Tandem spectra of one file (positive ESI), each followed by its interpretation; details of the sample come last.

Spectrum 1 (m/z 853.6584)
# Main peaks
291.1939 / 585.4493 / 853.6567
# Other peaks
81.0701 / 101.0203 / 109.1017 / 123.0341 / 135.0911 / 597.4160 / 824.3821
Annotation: Main product ions: 585.4493 C35H62NaO5+, 291.1939 C16H28NaO3+, 81.0701 C6H9+. Tentative composition C51H90NaO8+. Elutes at 10.9 min.

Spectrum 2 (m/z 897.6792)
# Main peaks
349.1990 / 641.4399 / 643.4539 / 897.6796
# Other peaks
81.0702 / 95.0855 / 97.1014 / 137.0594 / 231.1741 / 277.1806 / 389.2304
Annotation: C53H94NaO9+; most likely C53H94O9 as [M+Na]+. No structure assigned. This ion alone may not settle the call. Elutes at 10.9 min.

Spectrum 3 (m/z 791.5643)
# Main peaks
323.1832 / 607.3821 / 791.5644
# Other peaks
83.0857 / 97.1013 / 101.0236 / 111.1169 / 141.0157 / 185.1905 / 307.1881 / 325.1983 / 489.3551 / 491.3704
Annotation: Low-mass fragments fit 111.1169 C8H15+, 97.1013 C7H13+, 83.0857 C6H11+. Formula: undetermined. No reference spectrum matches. Elutes at 10.9 min.

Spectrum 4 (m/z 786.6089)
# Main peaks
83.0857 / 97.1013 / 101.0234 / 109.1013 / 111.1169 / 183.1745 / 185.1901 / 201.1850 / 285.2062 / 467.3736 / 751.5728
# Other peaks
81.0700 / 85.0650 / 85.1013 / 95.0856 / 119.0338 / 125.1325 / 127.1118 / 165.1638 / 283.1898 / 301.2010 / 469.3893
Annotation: Precursor loses H2O + NH3 to 751.5728. Low-mass fragments fit 111.1169 C8H15+, 97.1013 C7H13+, 83.0857 C6H11+. Formula: undetermined. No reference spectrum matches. Elutes at 10.9 min.

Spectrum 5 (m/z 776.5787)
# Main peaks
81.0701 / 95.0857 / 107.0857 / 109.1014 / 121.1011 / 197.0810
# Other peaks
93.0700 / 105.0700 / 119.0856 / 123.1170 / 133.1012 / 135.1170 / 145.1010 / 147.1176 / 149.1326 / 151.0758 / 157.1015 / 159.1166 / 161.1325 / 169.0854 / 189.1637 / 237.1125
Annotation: Low-mass fragments fit 109.1014 C8H13+, 95.0857 C7H11+, 81.0701 C6H9+. Formula: undetermined. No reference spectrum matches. Elutes at 11.0 min.

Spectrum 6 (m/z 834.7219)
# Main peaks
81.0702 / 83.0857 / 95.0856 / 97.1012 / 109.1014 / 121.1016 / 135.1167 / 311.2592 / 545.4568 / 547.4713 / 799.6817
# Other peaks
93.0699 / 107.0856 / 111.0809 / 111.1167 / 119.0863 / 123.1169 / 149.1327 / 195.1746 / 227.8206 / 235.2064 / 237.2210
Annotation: Tentative composition C51H96NO7+. Elutes at 11.0 min.

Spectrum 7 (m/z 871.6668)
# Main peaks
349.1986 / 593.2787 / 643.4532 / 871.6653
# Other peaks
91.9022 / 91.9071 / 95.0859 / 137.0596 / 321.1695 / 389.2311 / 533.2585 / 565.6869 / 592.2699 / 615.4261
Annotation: C51H92NaO9+; most likely C51H92O9 as [M+Na]+. No structure assigned. This scan alone may not settle the call. Elutes at 11.1 min.

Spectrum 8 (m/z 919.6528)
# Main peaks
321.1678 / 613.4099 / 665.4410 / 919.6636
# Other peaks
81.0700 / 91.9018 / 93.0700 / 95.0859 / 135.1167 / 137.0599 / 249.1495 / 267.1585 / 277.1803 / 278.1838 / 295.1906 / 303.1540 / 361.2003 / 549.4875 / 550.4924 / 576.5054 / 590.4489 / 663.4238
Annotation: Low-mass fragments fit 95.0859 C7H11+, 81.0700 C6H9+. Formula: undetermined. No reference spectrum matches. Elutes at 11.1 min.

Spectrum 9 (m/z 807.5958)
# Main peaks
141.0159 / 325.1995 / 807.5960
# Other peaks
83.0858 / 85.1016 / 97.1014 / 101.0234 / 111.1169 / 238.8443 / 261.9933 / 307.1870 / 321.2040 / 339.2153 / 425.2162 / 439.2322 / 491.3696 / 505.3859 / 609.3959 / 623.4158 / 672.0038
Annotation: Low-mass fragments fit 111.1169 C8H15+, 97.1014 C7H13+, 83.0858 C6H11+. Formula: undetermined. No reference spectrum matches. Elutes at 11.1 min.

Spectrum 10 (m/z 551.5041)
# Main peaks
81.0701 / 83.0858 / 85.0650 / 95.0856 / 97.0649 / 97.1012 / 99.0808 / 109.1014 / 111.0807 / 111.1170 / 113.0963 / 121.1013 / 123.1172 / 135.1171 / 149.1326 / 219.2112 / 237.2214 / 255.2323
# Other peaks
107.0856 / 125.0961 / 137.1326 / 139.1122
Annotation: Fragments: 237.2214 C16H29O+, 95.0856 C7H11+, 83.0858 C6H11+, 81.0701 C6H9+. Tentative composition C35H67O4+. Elutes at 11.1 min.

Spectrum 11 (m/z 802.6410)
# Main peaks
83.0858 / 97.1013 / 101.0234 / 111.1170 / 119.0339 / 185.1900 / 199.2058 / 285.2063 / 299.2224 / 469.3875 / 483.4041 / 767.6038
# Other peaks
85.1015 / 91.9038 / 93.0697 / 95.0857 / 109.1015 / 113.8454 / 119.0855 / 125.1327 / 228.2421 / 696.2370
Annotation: Precursor loses H2O + NH3 to 767.6038. Low-mass fragments fit 111.1170 C8H15+, 97.1013 C7H13+, 83.0858 C6H11+. Formula: undetermined. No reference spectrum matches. Elutes at 11.1 min.

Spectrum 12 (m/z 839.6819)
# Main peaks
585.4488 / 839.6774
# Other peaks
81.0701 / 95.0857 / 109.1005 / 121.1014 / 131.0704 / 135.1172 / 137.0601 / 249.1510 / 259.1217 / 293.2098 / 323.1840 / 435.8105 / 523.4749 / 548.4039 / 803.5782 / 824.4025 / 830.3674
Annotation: Low-mass fragments fit 137.0601 C8H9O2+, 95.0857 C7H11+, 81.0701 C6H9+. Formula: undetermined. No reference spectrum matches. Elutes at 11.1 min.

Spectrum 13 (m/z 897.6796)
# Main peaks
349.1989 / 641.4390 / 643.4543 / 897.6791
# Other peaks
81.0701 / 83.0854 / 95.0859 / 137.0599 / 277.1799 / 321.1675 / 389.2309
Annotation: C53H94NaO9+; most likely C53H94O9 as [M+Na]+. No structure assigned. This ion alone may not settle the call. Elutes at 11.1 min.

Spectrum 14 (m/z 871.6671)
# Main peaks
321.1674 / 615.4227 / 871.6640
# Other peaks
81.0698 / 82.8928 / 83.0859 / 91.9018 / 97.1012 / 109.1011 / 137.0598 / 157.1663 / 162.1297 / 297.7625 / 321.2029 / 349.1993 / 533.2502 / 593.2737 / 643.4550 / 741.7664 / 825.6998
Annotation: C51H92NaO9+; most likely C51H92O9 as [M+Na]+. No structure assigned. Elutes at 11.1 min.

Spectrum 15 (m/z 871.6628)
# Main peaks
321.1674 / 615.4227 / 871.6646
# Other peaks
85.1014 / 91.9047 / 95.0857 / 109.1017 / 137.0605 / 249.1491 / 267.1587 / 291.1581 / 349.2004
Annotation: C51H92NaO9+; most likely C51H92O9 as [M+Na]+. No structure assigned. Elutes at 11.2 min.

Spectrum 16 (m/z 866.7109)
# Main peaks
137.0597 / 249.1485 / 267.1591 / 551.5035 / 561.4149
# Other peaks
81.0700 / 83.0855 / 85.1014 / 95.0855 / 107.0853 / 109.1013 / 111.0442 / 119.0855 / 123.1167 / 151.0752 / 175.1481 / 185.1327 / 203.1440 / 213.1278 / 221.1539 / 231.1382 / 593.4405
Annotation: C51H96NO9+; most likely C51H92O9 as [M+NH4]+. No structure assigned. This ion alone may not settle the call. Elutes at 11.2 min.

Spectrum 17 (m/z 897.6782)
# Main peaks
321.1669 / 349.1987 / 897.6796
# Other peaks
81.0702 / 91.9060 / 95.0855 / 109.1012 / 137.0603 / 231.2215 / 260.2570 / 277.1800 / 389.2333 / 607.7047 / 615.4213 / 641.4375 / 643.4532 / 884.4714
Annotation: Tentative composition C62H89O4+. This ion alone may not settle the call. Elutes at 11.2 min.

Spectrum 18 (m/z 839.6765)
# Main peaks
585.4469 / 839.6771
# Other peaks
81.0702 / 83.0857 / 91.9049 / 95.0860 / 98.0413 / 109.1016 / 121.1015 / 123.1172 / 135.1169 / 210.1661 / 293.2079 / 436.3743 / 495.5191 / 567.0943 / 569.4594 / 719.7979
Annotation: Low-mass fragments fit 95.0860 C7H11+, 83.0857 C6H11+, 81.0702 C6H9+. Formula: undetermined. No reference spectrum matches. Elutes at 11.2 min.

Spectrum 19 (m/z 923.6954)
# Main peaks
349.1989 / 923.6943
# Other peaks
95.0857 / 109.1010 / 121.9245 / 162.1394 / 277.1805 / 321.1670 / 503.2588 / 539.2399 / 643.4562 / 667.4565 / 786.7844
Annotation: Tentative composition C55H96NaO9+. Elutes at 11.2 min.

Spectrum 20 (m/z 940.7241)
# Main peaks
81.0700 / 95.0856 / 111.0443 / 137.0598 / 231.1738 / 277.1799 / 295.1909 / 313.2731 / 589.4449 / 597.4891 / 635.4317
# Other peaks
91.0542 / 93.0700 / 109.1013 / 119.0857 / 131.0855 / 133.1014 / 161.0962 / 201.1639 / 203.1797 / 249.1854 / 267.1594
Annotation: Low-mass fragments fit 111.0443 C6H7O2+, 95.0856 C7H11+, 81.0700 C6H9+. Formula: undetermined. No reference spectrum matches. Elutes at 11.2 min.

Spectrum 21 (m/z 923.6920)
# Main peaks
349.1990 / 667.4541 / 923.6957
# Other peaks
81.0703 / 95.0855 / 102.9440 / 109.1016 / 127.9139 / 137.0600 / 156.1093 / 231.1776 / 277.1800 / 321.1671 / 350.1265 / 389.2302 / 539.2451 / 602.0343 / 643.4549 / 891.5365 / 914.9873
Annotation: Fragment formulas: 667.4541 C39H64NaO7+, 643.4549 C37H64NaO7+, 349.1990 C18H30NaO5+, 137.0600 C8H9O2+. Tentative composition C55H96NaO9+. Elutes at 11.3 min.

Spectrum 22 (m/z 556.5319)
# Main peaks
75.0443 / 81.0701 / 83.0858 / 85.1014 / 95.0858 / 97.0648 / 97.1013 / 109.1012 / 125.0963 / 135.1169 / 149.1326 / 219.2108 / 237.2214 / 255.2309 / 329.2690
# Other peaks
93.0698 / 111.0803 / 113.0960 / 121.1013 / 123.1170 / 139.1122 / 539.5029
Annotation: Tentative composition C34H70NO4+. This scan alone may not settle the call. Elutes at 11.3 min.

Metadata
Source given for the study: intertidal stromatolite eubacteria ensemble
Acquired on: Q Exactive
Study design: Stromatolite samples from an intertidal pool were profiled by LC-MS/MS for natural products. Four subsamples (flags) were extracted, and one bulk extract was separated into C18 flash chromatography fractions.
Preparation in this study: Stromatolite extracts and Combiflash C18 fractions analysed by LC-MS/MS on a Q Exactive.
Sample metadata: setting: intertidal pool
Data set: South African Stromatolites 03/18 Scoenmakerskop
